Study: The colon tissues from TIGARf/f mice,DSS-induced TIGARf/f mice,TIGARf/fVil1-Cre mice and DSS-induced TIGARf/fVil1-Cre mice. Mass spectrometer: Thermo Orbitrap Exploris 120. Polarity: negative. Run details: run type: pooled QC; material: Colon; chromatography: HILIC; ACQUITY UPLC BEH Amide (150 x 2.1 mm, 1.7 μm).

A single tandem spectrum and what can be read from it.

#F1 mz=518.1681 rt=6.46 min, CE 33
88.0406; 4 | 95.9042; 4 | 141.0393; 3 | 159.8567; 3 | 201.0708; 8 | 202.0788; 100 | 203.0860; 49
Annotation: Tentative formulas, best first: C25H28NO11- 0.09. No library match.
